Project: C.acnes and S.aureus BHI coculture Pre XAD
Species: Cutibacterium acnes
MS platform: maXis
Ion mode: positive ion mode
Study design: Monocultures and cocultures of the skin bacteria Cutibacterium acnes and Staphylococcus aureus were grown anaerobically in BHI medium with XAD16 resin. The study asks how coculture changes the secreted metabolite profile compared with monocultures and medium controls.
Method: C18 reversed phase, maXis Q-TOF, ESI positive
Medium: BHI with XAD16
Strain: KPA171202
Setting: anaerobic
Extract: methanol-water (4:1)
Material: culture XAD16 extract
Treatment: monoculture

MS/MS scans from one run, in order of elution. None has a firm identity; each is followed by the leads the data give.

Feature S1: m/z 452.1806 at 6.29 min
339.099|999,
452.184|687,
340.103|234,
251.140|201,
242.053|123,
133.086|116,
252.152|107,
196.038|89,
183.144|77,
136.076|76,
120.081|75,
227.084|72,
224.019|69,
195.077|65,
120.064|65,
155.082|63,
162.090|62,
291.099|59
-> C19H31N3NaO6S+; most likely C19H31N3O6S as [M+Na]+. No structure assigned. Likely class: Carboxylic acids and derivatives. A better scan would help confirm this.
Assigned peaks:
  120.081 = C8H10N+
  133.086 = C6H13O3+
  136.076 = C8H10NO+
  155.082 = C7H11N2O2+
  162.090 = C8H13NNaO+
  195.077 = C9H11N2O3+
  452.184 = C19H31N3NaO6S+ precursor

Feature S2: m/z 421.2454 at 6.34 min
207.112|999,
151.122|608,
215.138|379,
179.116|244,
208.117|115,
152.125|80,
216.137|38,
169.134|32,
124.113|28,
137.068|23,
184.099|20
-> C21H33N4O5+; most likely C21H32N4O5 as [M+H]+. No structure assigned. Likely class: Carboxylic acids and derivatives.
Assigned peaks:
  207.112 = C11H15N2O2+

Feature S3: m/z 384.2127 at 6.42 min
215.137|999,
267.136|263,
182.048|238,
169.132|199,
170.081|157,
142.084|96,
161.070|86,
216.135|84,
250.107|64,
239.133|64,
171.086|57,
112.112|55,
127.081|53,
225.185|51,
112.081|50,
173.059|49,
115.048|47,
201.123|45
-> Best ion formula, uncertain: C18H30N3O6+. A better scan would help confirm this.

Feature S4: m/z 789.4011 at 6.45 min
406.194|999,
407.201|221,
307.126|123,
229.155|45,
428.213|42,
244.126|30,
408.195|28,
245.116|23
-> Best ion formula, uncertain: C36H58N6NaO12+.

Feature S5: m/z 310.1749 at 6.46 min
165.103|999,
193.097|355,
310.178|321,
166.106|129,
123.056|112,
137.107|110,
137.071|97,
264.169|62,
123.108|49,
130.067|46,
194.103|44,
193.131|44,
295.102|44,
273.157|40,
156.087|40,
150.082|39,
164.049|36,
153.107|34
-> C15H24N3O4+; most likely C15H23N3O4 as [M+H]+. No structure assigned.
Assigned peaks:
  123.056 = C6H7N2O+
  137.071 = C7H9N2O+
  137.107 = C8H13N2+
  165.103 = C9H13N2O+
  193.097 = C10H13N2O2+
  264.169 = C14H22N3O2+
  310.178 = C15H24N3O4+ precursor

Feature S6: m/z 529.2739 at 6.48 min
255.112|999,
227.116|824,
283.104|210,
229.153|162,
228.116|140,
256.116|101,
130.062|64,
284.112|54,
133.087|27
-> Formula candidates: C25H41N2O10+, score 0.08.

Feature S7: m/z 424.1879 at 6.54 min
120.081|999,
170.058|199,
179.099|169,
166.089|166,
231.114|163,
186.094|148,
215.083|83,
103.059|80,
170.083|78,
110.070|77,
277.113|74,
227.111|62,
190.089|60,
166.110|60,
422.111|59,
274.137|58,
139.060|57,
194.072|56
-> C23H26N3O5+; most likely C23H25N3O5 as [M+H]+. No structure assigned. A better scan would help confirm this.
Assigned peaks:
  120.081 = C8H10N+
  139.060 = C4H11O5+
  170.058 = C8H10O4+•
  170.083 = C8H12NO3+
  194.072 = C12H8N3+
  215.083 = C12H11N2O2+
  231.114 = C13H15N2O2+

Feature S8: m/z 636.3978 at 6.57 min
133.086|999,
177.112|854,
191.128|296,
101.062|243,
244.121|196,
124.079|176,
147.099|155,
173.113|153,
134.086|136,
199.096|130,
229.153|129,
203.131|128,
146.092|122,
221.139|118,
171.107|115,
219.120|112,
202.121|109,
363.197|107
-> Low-mass fragments fit 146.092 C5H12N3O2+.

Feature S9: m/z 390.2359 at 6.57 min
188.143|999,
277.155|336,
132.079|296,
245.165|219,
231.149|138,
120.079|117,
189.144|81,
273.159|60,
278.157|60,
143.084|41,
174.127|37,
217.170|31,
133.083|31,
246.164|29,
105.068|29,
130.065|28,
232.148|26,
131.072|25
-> Best ion formula, uncertain: C21H32N3O4+.
Assigned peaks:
  188.143 = C13H18N+
  231.149 = C14H19N2O+
  245.165 = C15H21N2O+
  273.159 = C16H21N2O2+
  277.155 = C15H21N2O3+

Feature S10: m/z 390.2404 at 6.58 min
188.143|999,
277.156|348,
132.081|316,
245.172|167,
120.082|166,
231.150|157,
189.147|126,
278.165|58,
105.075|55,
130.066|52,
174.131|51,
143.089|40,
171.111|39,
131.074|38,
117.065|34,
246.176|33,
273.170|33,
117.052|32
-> Best ion formula, uncertain: C21H32N3O4+.
Assigned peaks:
  130.066 = C9H8N+
  132.081 = C9H10N+
  188.143 = C13H18N+
  231.150 = C14H19N2O+
  277.156 = C15H21N2O3+
  278.165 = C18H20N3+

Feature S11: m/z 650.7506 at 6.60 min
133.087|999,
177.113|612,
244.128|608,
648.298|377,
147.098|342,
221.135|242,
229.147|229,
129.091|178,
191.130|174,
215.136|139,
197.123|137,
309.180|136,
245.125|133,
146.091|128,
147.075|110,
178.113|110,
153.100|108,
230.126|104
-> Not annotated.

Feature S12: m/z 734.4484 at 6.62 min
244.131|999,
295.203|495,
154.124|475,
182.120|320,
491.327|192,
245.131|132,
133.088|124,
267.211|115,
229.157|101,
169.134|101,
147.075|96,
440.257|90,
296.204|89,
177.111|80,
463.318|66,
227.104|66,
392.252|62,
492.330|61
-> C36H60N7O9+; most likely C36H59N7O9 as [M+H]+. No structure assigned.
Assigned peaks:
  154.124 = C9H16NO+
  169.134 = C9H17N2O+
  245.131 = C19H17+
  267.211 = C20H27+
  295.203 = C16H27N2O3+
  440.257 = C25H34N3O4+

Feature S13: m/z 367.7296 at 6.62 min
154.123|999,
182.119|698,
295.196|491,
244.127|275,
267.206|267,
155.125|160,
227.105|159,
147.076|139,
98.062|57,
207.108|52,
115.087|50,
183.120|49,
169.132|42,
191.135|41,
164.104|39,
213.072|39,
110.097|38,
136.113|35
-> Low-mass fragments fit 147.076 C5H11N2O3+, 115.087 C5H11N2O+.

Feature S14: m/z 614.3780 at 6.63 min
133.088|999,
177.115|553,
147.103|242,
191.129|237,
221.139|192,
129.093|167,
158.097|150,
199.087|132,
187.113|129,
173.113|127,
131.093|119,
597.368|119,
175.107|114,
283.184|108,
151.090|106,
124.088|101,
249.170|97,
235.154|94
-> Low-mass fragments fit 158.097 C11H12N+.

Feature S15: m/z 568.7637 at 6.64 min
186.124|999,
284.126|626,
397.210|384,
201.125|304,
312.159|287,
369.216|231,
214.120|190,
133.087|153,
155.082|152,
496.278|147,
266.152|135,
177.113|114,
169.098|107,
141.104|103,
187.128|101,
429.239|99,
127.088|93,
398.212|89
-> Low-mass fragments fit 141.104 C7H13N2O+, 127.088 C6H11N2O+.

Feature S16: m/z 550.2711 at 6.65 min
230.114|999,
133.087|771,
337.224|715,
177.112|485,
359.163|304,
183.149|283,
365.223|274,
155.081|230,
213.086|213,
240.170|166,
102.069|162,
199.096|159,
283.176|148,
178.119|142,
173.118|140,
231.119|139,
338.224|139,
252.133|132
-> Unassigned.

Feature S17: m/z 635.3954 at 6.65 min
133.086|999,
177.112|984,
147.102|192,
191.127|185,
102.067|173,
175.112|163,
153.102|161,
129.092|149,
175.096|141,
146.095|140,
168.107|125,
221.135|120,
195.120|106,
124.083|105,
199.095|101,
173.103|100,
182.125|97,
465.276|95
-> No annotation.

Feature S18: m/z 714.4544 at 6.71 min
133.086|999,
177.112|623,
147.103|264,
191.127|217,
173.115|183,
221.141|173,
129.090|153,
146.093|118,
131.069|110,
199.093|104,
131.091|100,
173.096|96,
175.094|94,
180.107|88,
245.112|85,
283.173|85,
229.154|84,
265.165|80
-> Low-mass fragments fit 147.103 C7H15O3+.

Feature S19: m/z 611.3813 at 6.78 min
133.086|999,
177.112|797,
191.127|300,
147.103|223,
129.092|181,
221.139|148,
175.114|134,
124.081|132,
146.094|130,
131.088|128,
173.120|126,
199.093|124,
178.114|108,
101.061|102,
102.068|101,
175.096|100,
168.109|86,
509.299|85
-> [M+H]+ of C30H58O10S; a weak lead is CCCCCCCCC=CCCCCCCCCOCCOCCOCCOCCOCCOC(=O)CS(=O)(=O)O or something close to it. A better scan would help confirm this.
Assigned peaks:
  101.061 = C5H9O2+
  129.092 = C7H13O2+
  133.086 = C6H13O3+
  147.103 = C7H15O3+
  175.096 = C8H15O4+
  175.114 = C9H19OS+
  177.112 = C8H17O4+
  191.127 = C9H19O4+
  221.139 = C10H21O5+
Structure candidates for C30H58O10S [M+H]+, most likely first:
  CCCCCCCCC=CCCCCCCCCOCCOCCOCCOCCOCCOC(=O)CS(=O)(=O)O: 0.66
  not listed: 0.34

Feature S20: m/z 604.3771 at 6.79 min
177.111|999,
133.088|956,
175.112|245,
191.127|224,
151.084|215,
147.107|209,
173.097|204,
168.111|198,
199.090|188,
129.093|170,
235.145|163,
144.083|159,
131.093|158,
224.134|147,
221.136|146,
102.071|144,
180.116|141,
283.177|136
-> No confident match or formula.

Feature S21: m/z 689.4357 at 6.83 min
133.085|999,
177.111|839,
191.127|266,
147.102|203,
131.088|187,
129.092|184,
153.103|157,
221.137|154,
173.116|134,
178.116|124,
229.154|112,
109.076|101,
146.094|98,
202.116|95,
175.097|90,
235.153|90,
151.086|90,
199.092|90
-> Low-mass fragments fit 129.092 C7H13O2+.

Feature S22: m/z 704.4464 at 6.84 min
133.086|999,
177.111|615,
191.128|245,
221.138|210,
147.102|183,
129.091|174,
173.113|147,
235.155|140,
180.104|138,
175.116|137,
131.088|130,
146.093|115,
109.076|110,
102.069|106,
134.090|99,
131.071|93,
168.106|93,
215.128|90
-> Low-mass fragments fit 109.076 C6H9N2+.

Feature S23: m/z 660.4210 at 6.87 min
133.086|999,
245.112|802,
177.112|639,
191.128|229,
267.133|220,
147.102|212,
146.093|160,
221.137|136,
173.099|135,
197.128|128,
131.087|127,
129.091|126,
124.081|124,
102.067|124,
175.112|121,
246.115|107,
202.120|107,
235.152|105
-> Unknown.

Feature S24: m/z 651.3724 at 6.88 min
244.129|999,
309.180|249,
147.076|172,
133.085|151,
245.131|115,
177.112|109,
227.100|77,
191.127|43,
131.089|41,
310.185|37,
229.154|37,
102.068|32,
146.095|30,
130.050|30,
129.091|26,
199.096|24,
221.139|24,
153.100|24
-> Composition C31H51N6O9+; not identified further. A better scan would help confirm this.
Assigned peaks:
  147.076 = C5H11N2O3+
  244.129 = C10H18N3O4+
  309.180 = C16H25N2O4+

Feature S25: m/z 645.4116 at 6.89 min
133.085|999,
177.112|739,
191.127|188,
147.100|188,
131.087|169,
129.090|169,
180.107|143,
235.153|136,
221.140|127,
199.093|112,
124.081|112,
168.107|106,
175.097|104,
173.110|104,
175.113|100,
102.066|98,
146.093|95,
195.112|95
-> Unassigned.
